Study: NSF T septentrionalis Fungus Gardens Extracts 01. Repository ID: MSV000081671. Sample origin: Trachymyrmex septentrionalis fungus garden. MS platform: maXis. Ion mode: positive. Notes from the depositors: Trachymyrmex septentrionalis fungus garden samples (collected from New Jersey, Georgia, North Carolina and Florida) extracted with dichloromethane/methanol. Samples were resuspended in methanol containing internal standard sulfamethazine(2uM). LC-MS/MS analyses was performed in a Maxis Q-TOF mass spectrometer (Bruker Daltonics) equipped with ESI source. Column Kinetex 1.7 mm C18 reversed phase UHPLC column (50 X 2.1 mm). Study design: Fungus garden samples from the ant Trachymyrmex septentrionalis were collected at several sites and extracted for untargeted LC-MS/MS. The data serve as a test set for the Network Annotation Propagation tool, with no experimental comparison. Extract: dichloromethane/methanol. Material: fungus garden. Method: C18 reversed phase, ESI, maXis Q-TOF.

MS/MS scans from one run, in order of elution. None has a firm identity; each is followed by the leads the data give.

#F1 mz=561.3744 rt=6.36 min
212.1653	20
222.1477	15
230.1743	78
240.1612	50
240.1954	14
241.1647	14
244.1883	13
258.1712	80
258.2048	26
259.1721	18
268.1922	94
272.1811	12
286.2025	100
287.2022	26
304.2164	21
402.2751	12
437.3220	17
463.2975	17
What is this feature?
Tentative composition C28H53N2O9+. A better scan would help confirm this.
Peaks:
- 212.1653 C12H22NO2+
- 222.1477 C13H20NO2+
- 230.1743 C12H24NO3+
- 240.1612 C16H20N2+•
- 240.1954 C14H26NO2+
- 258.1712 C16H22N2O+•
- 268.1922 C18H24N2+•
- 286.2025 C18H26N2O+•
- 402.2751 C25H38O4+•
- 437.3220 C21H45N2O7+

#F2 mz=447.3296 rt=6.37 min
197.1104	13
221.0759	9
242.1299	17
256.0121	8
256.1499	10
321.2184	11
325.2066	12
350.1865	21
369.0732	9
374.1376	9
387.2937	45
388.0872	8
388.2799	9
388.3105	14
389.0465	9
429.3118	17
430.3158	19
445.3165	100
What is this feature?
Ion formula C23H44N4NaO3+; adduct and structure open. This ion alone may not settle the call.

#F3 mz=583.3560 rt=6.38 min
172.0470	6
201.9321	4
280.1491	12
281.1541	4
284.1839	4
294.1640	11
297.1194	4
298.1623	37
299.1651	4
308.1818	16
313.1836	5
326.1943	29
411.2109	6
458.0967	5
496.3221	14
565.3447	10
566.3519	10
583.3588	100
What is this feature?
Tentative composition C28H52N2NaO9+.
Peaks:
- 172.0470 C6H8N2O4+•
- 284.1839 C13H27NNaO4+
- 298.1623 C13H25NNaO5+
- 308.1818 C15H27NNaO4+
- 313.1836 C23H23N+•
- 326.1943 C15H29NNaO5+
- 411.2109 C18H32N2NaO7+
- 496.3221 C25H47NNaO7+ loss of C3H5NO2
- 565.3447 C28H50N2NaO8+ loss of H2O
- 566.3519 C28H51N2NaO8+•
- 583.3588 precursor

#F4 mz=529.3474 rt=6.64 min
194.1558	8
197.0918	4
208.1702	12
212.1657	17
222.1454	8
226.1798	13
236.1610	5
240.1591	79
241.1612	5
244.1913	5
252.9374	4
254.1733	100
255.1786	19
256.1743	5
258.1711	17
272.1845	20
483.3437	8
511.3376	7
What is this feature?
Ion formula C27H49N2O8+; adduct and structure open.

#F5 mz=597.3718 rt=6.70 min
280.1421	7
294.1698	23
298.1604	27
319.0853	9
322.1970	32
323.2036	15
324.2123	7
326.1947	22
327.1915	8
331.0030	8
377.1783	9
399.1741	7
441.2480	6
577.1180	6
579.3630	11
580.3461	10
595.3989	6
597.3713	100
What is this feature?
Losses from the precursor: NH3 to 580.3461, H2O to 579.3630.

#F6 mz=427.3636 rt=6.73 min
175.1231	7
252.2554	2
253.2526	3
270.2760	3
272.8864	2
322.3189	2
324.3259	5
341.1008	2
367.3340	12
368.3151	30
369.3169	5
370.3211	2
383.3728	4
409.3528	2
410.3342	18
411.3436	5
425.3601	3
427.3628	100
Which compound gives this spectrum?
C23H47N4O3+; most likely C23H46N4O3 as [M+H]+. No structure assigned. Likely class: Carboxylic acids and derivatives.
Peaks:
- 175.1231 C11H15N2+
- 253.2526 C17H33O+
- 324.3259 C21H42NO+
- 368.3151 C22H42NO3+ loss of CH5N3
- 383.3728 C22H47N4O+ loss of CO2
- 409.3528 C23H45N4O2+ loss of H2O

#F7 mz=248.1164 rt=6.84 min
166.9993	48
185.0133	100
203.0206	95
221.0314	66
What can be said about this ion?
Tentative composition C10H19ClN3O2+. A better scan would help confirm this. Some main peaks are unassigned, so the spectrum may be mixed.

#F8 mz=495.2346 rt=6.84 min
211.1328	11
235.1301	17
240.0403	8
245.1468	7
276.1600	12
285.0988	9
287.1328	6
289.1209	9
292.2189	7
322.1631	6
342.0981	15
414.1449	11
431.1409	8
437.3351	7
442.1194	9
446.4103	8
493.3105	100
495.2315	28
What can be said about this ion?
Tentative composition C24H40KO8+. This ion alone may not settle the call. Some main peaks are unassigned, so the spectrum may be mixed.

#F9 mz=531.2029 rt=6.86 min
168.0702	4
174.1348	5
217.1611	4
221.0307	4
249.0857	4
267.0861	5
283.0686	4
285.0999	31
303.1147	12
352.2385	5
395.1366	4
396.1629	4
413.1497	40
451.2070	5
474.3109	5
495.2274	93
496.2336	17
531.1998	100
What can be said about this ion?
Losses from the precursor: HCl to 495.2274.

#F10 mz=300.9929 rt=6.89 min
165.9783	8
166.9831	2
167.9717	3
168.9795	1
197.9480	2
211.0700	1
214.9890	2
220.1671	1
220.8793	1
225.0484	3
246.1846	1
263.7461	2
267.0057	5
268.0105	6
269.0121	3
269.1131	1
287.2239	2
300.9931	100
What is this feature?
Ion formula C14H9N2S3+; adduct and structure open. A better scan would help confirm this.

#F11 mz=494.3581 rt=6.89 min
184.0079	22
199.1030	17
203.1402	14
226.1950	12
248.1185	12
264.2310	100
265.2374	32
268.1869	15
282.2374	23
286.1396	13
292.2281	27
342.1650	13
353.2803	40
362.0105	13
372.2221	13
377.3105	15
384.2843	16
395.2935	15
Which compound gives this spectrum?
Tentative composition C27H48N3O5+.
Peaks:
- 248.1185 C16H14N3+
- 264.2310 C17H30NO+
- 268.1869 C10H26N3O5+
- 286.1396 C12H20N3O5+
- 292.2281 C18H30NO2+
- 353.2803 C20H37N2O3+
- 384.2843 C20H38N3O4+
- 395.2935 C25H37N3O+•

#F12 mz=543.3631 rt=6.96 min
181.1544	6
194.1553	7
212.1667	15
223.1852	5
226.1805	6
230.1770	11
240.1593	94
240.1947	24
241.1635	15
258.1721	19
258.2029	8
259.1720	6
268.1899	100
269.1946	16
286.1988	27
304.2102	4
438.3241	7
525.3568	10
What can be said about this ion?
[M+H]+ of C28H50N2O8; a weak lead is Serratamolide C, CCCCCCCCCC1CC(=O)NC(CO)C(=O)OC(CCCCCCC)CC(=O)NC(CO)C(=O)O1 or something close to it.
Possible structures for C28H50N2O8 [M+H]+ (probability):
- 0.28 Serratamolide C, CCCCCCCCCC1CC(=O)NC(CO)C(=O)OC(CCCCCCC)CC(=O)NC(CO)C(=O)O1
- 0.72 other
Peaks:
- 226.1805 C13H24NO2+
- 230.1770 C15H22N2+•
- 240.1593 C13H22NO3+
- 240.1947 C14H26NO2+
- 258.1721 C16H22N2O+•
- 268.1899 C15H26NO3+
- 304.2102 C15H30NO5+

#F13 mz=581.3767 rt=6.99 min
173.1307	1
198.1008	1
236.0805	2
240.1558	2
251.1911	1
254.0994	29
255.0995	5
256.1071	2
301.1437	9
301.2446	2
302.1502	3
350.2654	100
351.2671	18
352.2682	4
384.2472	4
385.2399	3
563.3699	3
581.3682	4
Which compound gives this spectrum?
C29H54N2NaO8+; most likely C29H54N2O8 as [M+Na]+. No structure assigned.
Possible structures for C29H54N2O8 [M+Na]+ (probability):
- 0.26 CCCCCCCCCCCCCC(=O)NC(C(=O)OC1OC(CO)C(O)C(O)C1NC(=O)CCC)C(C)C
- 0.74 other
Peaks:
- 254.0994 C10H17NNaO5+
- 301.1437 C18H21O4+
- 350.2654 C19H37NNaO3+

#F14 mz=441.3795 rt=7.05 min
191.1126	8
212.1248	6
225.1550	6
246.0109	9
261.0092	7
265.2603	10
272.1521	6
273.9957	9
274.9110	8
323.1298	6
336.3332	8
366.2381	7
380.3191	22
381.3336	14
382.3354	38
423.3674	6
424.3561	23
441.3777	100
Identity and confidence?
Tentative composition C24H49N4O3+. A better scan would help confirm this.

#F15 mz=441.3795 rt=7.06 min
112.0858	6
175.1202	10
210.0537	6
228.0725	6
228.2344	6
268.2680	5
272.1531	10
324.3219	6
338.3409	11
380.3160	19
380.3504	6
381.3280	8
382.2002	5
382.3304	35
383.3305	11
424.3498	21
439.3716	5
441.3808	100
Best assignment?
Tentative composition C24H49N4O3+.
